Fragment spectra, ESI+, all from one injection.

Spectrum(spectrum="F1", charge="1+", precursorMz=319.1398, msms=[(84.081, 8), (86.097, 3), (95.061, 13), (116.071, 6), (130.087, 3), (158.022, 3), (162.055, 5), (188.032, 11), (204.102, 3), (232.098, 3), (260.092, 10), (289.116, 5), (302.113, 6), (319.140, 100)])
Reads as metal adduct ion. (p = 0.54). Retention 154 s.

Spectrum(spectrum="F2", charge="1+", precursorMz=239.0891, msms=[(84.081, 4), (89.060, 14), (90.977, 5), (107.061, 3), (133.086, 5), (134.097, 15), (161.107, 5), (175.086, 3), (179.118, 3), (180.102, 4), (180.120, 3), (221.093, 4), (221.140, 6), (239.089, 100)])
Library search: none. No formula scored well. By mass alone: 134.097 C9H12N+, 107.061 C6H7N2+, 89.060 C4H9O2+, 84.081 C5H10N+. Retention 154 s.

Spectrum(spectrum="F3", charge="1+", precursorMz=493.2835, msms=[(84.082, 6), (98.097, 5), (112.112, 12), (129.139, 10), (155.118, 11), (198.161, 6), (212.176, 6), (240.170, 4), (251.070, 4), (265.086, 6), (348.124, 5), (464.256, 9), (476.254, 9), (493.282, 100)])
Tentatively O=C1C2c3cc(ccc3OC2c2ccc(O)cc2)C2CC(O)=NCCCN1CCCCNCCCN2 or a related isomer (C28H36N4O4, [M+H]+). (p = 0.52). Retention 156 s.
Assigned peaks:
- m/z 84.082 C5H10N+
- m/z 98.097 C6H12N+
- m/z 112.112 C7H14N+
- m/z 129.139 C7H17N2+
- m/z 155.118 C8H15N2O+
- m/z 198.161 C10H20N3O+
- m/z 212.176 C11H22N3O+
- m/z 240.170 C12H22N3O2+
- m/z 265.086 C17H13O3+
- m/z 348.124 C21H18NO4+
- m/z 464.256 C27H34N3O4+ (CH3N lost)
- m/z 476.254 C28H34N3O4+ (NH3 lost)
- m/z 493.282 C28H37N4O4+ precursor
Chance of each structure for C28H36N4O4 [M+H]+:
- O=C1C2c3cc(ccc3OC2c2ccc(O)cc2)C2CC(O)=NCCCN1CCCCNCCCN2 0.42
- O=C1CC2NCCCNCCCCN(CCCN1)C(=O)C1c3c(cccc32)OC1c1ccc(O)cc1 0.13
- O=C1CC2NCCCNCCCCN(CCCN1)C(=O)C=Cc1ccc(O)c(c1)Oc1ccc2cc1 0.06
- not listed 0.39

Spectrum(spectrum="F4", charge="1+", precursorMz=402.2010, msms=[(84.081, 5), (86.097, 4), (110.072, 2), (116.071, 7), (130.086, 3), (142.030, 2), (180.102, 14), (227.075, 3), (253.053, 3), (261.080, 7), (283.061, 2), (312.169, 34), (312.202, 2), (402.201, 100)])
Ion formula probably C19H29N3NaO5+. Another ion of the same compound would help confirm this. (p = 0.67). Retention 157 s.
Assigned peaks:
- m/z 84.081 C5H10N+
- m/z 86.097 C5H12N+
- m/z 110.072 C5H8N3+
- m/z 116.071 C5H10NO2+
- m/z 130.086 C6H12NO2+
- m/z 180.102 C10H14NO2+
- m/z 312.169 C16H23N3NaO2+ (C3H6O3 lost)
- m/z 402.201 C19H29N3NaO5+ precursor

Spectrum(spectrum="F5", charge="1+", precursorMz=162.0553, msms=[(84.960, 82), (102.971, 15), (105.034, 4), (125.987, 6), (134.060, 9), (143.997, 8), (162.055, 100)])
Ion formula probably C9H8NO2+. Retention 157 s.

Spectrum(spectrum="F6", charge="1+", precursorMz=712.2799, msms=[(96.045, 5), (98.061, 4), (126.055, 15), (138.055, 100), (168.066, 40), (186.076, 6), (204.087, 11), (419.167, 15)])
C28H46N3O18+; most likely C28H45N3O18 as [M+H]+. No structure assigned. (p = 0.74). Retention 157 s.
Assigned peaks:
- m/z 96.045 C5H6NO+
- m/z 98.061 C5H8NO+
- m/z 126.055 C6H8NO2+
- m/z 138.055 C7H8NO2+
- m/z 168.066 C8H10NO3+
- m/z 186.076 C8H12NO4+
- m/z 204.087 C8H14NO5+
- m/z 419.167 C17H27N2O10+

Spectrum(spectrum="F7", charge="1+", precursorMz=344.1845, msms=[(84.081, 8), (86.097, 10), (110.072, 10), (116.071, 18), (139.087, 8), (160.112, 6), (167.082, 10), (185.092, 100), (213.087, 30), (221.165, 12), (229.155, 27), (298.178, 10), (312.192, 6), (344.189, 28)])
C15H26N3O6+; most likely C15H25N3O6 as [M+H]+. No structure assigned. (p = 0.89). Retention 157 s.
Assigned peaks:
- m/z 84.081 C5H10N+
- m/z 86.097 C5H12N+
- m/z 110.072 C5H8N3+
- m/z 116.071 C5H10NO2+
- m/z 139.087 C7H11N2O+
- m/z 160.112 C11H14N+
- m/z 167.082 C8H11N2O2+
- m/z 185.092 C8H13N2O3+
- m/z 213.087 C9H13N2O4+
- m/z 221.165 C13H21N2O+
- m/z 229.155 C11H21N2O3+
- m/z 298.178 C14H24N3O4+ (CH2O2 lost)

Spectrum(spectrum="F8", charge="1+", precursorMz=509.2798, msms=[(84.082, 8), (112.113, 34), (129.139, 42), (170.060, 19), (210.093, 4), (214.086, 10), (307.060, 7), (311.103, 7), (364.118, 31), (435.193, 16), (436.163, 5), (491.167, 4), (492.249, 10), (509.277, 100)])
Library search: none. No formula scored well. By mass alone: 129.139 C7H17N2+, 112.113 C7H14N+, 84.082 C5H10N+. Retention 158 s.

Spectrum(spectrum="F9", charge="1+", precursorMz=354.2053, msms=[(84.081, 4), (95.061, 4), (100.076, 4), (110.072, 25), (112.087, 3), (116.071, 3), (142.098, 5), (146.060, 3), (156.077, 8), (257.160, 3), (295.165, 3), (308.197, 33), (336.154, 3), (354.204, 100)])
C17H28N3O5+; most likely C17H27N3O5 as [M+H]+. No structure assigned. (p = 0.84). Retention 159 s.
Assigned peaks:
- m/z 84.081 C5H10N+
- m/z 95.061 C5H7N2+
- m/z 100.076 C5H10NO+
- m/z 110.072 C5H8N3+
- m/z 112.087 C5H10N3+
- m/z 116.071 C5H10NO2+
- m/z 142.098 C6H12N3O+
- m/z 146.060 C9H8NO+
- m/z 156.077 C6H10N3O2+
- m/z 295.165 C15H23N2O4+ (C2H5NO lost)
- m/z 308.197 C16H26N3O3+ (CH2O2 lost)
- m/z 354.204 C17H28N3O5+ precursor
Chance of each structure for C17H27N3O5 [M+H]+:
- O=C(O)CCCCCCCCCC(=O)NC(Cc1cnc[nH]1)C(=O)O (in silico) 0.19
- not listed 0.81

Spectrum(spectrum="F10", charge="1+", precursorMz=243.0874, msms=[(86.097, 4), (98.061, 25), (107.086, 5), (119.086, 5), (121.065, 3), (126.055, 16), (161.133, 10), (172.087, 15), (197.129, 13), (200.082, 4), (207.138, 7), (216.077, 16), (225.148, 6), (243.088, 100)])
Ion formula probably C12H11N4O2+. Retention 161 s.

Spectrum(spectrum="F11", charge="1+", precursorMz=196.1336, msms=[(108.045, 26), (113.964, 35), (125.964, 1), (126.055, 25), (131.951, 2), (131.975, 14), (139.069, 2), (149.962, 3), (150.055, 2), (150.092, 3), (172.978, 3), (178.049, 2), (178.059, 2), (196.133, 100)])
The ion is C11H18NO2+. A better scan would help confirm this. (p = 0.98). Retention 164 s.
Assigned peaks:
- m/z 108.045 C6H6NO+ (C5H12O lost)
- m/z 126.055 C6H8NO2+ (C5H10 lost)
- m/z 150.092 C9H12NO+ (C2H6O lost)
- m/z 196.133 C11H18NO2+ precursor

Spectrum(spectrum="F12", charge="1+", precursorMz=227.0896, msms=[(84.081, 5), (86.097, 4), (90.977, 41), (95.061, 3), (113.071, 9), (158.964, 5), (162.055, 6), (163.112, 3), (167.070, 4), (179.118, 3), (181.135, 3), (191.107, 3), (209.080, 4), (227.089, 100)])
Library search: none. No formula scored well. By mass alone: 95.061 C5H7N2+, 84.081 C5H10N+. Retention 166 s.

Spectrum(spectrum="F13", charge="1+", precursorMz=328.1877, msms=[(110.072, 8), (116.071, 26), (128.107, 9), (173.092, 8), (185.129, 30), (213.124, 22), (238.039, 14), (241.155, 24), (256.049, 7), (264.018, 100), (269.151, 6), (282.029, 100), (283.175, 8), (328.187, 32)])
Ion formula probably C15H26N3O5+. Much of the strong signal is not assigned to this ion. Retention 167 s.

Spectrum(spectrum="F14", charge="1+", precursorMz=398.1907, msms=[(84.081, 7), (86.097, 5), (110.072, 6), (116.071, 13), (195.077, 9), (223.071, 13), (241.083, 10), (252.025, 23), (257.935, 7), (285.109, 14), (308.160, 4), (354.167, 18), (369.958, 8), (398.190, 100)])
Ion formula probably C16H29N3NaO7+. Another ion of the same compound would help confirm this. (p = 0.67). Retention 167 s.
Assigned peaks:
- m/z 84.081 C5H10N+
- m/z 86.097 C5H12N+
- m/z 110.072 C5H8N3+
- m/z 116.071 C5H10NO2+
- m/z 195.077 C9H11N2O3+
- m/z 241.083 C10H13N2O5+
- m/z 285.109 C12H17N2O6+
- m/z 308.160 C15H22N3O4+ (CH7NaO3 lost)
- m/z 398.190 C16H29N3NaO7+ precursor

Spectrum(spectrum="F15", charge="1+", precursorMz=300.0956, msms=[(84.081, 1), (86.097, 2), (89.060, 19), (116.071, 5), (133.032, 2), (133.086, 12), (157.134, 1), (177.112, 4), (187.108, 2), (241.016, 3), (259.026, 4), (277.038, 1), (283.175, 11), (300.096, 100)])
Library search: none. No formula scored well. By mass alone: 133.086 C6H13O3+, 116.071 C5H10NO2+, 89.060 C4H9O2+, 86.097 C5H12N+, 84.081 C5H10N+. Retention 167 s.

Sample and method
Species: Mus musculus
MS platform: Q Exactive
Preparation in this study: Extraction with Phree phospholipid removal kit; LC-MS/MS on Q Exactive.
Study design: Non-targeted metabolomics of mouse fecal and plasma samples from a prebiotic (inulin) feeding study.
Material: feces
Treatment: inulin prebiotic
Extract: Phree phospholipid removal kit
Dataset: Plasma and Fecal Samples
MassIVE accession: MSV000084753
